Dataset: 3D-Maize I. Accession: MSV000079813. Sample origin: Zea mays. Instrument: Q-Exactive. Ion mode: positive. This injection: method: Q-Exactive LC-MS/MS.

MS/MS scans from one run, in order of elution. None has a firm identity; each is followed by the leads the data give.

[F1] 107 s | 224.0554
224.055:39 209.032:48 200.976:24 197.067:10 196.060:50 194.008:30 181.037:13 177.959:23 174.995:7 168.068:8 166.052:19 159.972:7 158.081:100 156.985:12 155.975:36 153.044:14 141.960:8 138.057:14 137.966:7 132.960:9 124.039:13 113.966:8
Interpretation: Tentative composition C10H10NO5+. A better scan would help confirm this. Much of the strong signal is not assigned to this ion.

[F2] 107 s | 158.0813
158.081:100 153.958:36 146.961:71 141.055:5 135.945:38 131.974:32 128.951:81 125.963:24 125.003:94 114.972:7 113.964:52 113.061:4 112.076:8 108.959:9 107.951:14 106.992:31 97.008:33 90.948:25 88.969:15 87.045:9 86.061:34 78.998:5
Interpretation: Composition C7H12NO3+; not identified further. This ion alone may not settle the call. Much of the strong signal is not assigned to this ion.

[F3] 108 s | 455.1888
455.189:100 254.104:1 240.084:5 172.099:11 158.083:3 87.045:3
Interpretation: Composition C20H32NaO10+; not identified further. This ion alone may not settle the call.

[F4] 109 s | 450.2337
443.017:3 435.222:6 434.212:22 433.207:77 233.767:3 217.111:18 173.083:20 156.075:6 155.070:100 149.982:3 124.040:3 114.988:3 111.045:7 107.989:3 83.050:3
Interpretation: [M+NH4]+ of C20H32O10, probably 1,4,7,14,17,20-hexaoxacyclohexacosane-8,13,21,26-tetrone, O=C1CCCCC(=O)OCCOCCOC(=O)CCCCC(=O)OCCOCCO1. Class: Carboxylic acids and derivatives.
Fragment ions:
  433.207: C20H33O10+ loss of NH3
  217.111: C13H15NO2+•
  173.083: C11H11NO+•
  155.070: C8H11O3+
  111.045: C6H7O2+
Possible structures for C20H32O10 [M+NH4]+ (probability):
  1,4,7,14,17,20-hexaoxacyclohexacosane-8,13,21,26-tetrone, O=C1CCCCC(=O)OCCOCCOC(=O)CCCCC(=O)OCCOCCO1 (0.72)
  none of these (0.28)

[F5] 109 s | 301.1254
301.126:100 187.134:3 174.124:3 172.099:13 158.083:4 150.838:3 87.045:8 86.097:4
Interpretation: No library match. No confident formula. Fragments with one fitting formula: 174.124 C7H16N3O2+, 86.097 C5H12N+.

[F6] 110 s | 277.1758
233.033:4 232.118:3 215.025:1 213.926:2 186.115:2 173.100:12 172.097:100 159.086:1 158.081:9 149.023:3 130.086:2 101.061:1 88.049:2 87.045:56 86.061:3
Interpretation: Tentative composition C12H25N2O5+.
Fragment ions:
  172.097: C8H14NO3+
  158.081: C7H12NO3+
  87.045: C4H7O2+

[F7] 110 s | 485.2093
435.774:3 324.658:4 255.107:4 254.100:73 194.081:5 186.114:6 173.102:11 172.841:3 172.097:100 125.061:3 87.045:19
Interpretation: Tentative composition C20H34N2NaO10+.
Fragment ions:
  254.100: C10H17NNaO5+
  194.081: C10H12NO3+
  172.097: C8H14NO3+

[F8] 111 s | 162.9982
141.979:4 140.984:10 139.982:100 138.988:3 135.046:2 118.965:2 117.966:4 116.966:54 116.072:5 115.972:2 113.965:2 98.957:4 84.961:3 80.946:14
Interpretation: Likely inorganic or metal-containing ion.

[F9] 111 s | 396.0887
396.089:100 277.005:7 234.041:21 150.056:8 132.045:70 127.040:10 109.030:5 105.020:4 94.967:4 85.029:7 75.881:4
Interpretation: Likely formula C15H19NO10 ([M+Na]+, ion C15H19NNaO10+). A better scan would help confirm this.
Fragment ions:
  396.089: precursor
  234.041: C11H8NO5+
  132.045: C8H6NO+
  127.040: C6H7O3+
  85.029: C4H5O2+
Possible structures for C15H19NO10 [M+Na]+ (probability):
  DIMBOA + O-Hex, COc1ccc2c(c1)OC(OC1OC(CO)C(O)C(O)C1O)C(=O)N2O (0.20)
  none of these (0.80)

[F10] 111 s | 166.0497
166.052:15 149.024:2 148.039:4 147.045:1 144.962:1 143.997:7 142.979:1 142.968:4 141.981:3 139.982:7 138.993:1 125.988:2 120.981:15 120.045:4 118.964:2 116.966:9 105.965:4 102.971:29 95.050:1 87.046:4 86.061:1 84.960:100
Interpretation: Likely metal adduct ion.

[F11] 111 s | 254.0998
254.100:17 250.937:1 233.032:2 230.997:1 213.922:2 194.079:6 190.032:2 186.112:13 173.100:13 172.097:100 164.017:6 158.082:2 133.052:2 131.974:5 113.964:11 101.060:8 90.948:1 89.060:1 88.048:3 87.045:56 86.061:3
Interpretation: [M+Na]+ of C10H17NO5; best candidate, uncertain: 2-[acetyl(2-acetyloxyethyl)amino]ethyl acetate, CC(=O)OCCN(CCOC(C)=O)C(C)=O.
Fragment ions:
  254.100: precursor
  194.079: C8H13NNaO3+ loss of C2H4O2
  186.112: C9H16NO3+ loss of CHNaO2
  172.097: C8H14NO3+ loss of C2H3NaO2
  101.060: C5H9O2+
  87.045: C4H7O2+
Possible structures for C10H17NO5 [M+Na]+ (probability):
  2-[acetyl(2-acetyloxyethyl)amino]ethyl acetate, CC(=O)OCCN(CCOC(C)=O)C(C)=O (0.64)
  none of these (0.36)

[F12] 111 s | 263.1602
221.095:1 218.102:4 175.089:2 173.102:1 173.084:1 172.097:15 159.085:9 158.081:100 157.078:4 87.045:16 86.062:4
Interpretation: Tentative composition C11H23N2O5+.
Fragment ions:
  172.097: C8H14NO3+ loss of C3H9NO2
  158.081: C7H12NO3+
  87.045: C4H7O2+
Possible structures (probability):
  NCCOCCOCCNC(=O)CCCC(=O)O as [M+H]+ (0.06)
  2-(butanoylamino)-5-ethoxy-5-oxopentanoic acid, CCCC(=O)NC(CCC(=O)OCC)C(=O)O as [M+NH4]+ (0.06)
  none of these (0.88)

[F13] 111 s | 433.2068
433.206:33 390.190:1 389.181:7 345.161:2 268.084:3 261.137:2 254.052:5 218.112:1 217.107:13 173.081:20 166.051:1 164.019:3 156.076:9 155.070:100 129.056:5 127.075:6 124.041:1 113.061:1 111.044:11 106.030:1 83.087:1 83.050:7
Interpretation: [M+H]+ of C20H32O10; best candidate, uncertain: 1,4,7,14,17,20-hexaoxacyclohexacosane-8,13,21,26-tetrone, O=C1CCCCC(=O)OCCOCCOC(=O)CCCCC(=O)OCCOCCO1.
Fragment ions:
  433.206: precursor
  389.181: C18H29O9+ loss of C2H4O
  217.107: C10H17O5+
  173.081: C8H13O4+
  155.070: C8H11O3+
  127.075: C7H11O2+
  111.044: C6H7O2+
  83.050: C5H7O+
Possible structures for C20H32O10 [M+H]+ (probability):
  1,4,7,14,17,20-hexaoxacyclohexacosane-8,13,21,26-tetrone, O=C1CCCCC(=O)OCCOCCOC(=O)CCCCC(=O)OCCOCCO1 (0.67)
  none of these (0.33)

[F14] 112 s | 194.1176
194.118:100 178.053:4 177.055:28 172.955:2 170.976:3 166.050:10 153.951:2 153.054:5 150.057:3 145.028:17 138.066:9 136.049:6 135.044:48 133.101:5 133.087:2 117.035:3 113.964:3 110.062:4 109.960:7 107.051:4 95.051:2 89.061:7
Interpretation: Composition C11H16NO2+; not identified further.

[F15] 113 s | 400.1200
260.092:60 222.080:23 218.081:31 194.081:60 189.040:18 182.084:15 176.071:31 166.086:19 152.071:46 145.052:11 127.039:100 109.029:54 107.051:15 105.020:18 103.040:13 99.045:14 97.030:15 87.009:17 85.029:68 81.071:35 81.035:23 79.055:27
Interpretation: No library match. No confident formula. Fragments with one fitting formula: 127.039 C6H7O3+, 109.029 C6H5O2+, 85.029 C4H5O2+, 79.055 C6H7+.
